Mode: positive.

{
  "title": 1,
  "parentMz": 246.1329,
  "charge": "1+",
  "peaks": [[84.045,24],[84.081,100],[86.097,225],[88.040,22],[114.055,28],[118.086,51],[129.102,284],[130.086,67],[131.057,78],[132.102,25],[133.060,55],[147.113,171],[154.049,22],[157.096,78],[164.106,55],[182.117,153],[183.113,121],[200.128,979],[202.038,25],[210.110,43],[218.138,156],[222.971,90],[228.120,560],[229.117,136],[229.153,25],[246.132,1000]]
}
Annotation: Fragments with one fitting formula: 118.086 C5H12NO2+, 86.097 C5H12N+, 84.081 C5H10N+. Possible markers: 86.097 (leucine or isoleucine immonium). RT = 0.7 min

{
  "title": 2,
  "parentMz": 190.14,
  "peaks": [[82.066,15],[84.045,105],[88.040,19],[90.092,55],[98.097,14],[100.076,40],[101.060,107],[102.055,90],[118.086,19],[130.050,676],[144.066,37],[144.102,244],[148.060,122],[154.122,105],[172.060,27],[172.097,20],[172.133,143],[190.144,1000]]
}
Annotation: Unknown. RT = 0.8 min

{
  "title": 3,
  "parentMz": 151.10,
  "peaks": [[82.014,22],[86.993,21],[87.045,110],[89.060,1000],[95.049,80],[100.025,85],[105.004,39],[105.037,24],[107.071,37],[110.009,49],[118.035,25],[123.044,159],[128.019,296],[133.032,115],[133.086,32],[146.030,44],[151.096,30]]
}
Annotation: Fragments with one fitting formula: 95.049 C6H7O+. RT = 0.8 min

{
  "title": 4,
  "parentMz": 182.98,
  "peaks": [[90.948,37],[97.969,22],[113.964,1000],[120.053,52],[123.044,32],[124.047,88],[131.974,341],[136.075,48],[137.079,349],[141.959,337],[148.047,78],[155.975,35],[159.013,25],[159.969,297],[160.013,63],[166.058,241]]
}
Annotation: Reads as inorganic or metal-containing ion. Confidence 0.80. RT = 0.8 min

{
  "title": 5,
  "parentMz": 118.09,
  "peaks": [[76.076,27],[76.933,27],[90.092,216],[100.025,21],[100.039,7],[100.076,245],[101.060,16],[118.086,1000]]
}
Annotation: No annotation. RT = 0.8 min

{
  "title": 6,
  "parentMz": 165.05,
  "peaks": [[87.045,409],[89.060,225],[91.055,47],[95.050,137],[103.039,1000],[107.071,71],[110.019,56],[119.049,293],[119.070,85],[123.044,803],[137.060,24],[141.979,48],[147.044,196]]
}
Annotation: Fragments with one fitting formula: 87.045 C4H7O2+. RT = 0.8 min

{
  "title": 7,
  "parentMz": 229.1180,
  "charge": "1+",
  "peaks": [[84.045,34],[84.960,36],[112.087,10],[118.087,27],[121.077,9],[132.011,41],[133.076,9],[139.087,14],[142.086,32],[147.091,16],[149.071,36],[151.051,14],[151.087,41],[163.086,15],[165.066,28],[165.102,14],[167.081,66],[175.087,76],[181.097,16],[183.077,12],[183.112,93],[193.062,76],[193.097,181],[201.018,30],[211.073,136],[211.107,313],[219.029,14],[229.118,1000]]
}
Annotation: Fragments with one fitting formula: 118.087 C5H12NO2+, 84.045 C4H6NO+. RT = 0.8 min

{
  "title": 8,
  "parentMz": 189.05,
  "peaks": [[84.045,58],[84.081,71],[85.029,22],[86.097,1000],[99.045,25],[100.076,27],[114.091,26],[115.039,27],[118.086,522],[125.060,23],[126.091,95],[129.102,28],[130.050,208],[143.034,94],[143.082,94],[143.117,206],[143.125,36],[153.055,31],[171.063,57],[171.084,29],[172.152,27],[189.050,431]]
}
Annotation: Fragments with one fitting formula: 130.050 C5H8NO3+, 84.045 C4H6NO+. RT = 0.8 min

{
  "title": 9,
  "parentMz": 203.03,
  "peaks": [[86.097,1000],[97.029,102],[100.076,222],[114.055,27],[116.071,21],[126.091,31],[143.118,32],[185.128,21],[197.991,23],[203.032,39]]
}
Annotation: Fragments with one fitting formula: 97.029 C5H5O2+. RT = 0.8 min

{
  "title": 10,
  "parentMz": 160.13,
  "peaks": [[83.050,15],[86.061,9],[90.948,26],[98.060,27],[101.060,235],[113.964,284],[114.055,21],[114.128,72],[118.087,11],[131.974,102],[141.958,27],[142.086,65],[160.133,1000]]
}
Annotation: Not annotated. RT = 0.8 min

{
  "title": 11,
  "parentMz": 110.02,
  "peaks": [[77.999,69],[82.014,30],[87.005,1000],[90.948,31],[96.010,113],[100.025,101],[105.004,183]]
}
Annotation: Likely magnesium adduct ion: MgC2H4N3O+. Confidence 0.92. RT = 0.8 min

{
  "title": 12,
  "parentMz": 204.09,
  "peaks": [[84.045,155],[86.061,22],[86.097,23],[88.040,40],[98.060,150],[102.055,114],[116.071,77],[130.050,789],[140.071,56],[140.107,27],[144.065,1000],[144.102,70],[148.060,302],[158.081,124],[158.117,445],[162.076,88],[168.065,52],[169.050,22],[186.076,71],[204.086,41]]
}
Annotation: Fragments with one fitting formula: 98.060 C5H8NO+, 84.045 C4H6NO+. Possible markers: 84.045 (glutamate or glutamine fragment). RT = 0.8 min

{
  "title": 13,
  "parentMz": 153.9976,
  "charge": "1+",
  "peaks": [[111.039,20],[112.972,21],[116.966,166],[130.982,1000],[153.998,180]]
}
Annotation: Reads as inorganic or metal-containing ion. Confidence 0.80. RT = 0.8 min

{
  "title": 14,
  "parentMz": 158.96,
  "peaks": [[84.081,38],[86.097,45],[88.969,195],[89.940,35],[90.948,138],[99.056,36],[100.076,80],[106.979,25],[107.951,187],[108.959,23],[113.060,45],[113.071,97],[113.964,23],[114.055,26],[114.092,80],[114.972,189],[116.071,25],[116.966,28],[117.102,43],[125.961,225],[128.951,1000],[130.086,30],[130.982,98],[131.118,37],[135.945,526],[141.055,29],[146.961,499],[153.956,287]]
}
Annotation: Reads as inorganic or metal-containing ion. Confidence 0.80. RT = 0.8 min

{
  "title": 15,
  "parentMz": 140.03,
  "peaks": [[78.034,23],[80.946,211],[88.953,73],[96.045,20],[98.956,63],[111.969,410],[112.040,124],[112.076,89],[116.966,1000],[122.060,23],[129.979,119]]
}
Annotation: Reads as inorganic or metal-containing ion. Confidence 0.80. RT = 0.8 min

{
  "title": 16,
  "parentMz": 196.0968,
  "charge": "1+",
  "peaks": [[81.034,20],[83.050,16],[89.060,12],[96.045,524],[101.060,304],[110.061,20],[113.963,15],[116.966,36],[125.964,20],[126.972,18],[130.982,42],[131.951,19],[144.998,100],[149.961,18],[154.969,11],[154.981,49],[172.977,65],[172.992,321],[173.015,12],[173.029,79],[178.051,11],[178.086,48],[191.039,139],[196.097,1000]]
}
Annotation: Fragments with one fitting formula: 101.060 C5H9O2+, 96.045 C5H6NO+. RT = 0.8 min

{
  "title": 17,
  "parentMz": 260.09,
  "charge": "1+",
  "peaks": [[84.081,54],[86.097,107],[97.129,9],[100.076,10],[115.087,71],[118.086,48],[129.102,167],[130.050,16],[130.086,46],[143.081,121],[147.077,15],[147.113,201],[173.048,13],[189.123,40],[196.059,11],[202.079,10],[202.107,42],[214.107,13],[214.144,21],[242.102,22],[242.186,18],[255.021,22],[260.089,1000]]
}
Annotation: Fragments with one fitting formula: 147.077 C5H11N2O3+, 143.081 C6H11N2O2+, 130.086 C6H12NO2+, 130.050 C5H8NO3+, 129.102 C6H13N2O+, 118.086 C5H12NO2+, 115.087 C5H11N2O+, 86.097 C5H12N+, 84.081 C5H10N+. Possible markers: 86.097 (leucine or isoleucine immonium), 84.081 (lysine or pipecolate immonium). RT = 0.9 min

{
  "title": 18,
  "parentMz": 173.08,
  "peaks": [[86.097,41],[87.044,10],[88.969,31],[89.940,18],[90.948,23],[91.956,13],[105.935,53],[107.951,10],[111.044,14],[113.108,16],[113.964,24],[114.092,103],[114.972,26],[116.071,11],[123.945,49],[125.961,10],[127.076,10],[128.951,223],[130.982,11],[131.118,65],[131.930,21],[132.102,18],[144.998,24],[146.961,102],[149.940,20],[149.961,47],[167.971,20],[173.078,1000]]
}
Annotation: Reads as inorganic or metal-containing ion. This scan alone may not settle the call. Confidence 0.78. RT = 0.9 min

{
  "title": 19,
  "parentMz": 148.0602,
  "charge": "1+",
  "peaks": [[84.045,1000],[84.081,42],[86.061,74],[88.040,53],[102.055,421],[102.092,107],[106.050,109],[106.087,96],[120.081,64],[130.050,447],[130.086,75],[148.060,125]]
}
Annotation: Fragments with one fitting formula: 130.050 C5H8NO3+, 106.050 C3H8NO3+, 102.055 C4H8NO2+, 88.040 C3H6NO2+, 86.061 C4H8NO+, 84.045 C4H6NO+. Possible markers: 84.045 (glutamate or glutamine fragment). RT = 0.9 min

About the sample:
Source: Homo sapiens
MS platform: Q Exactive
Method: Q Exactive
Material: feces
Title: AMG SeedGrant
Keywords: fecal, American gut, uk gut
Repository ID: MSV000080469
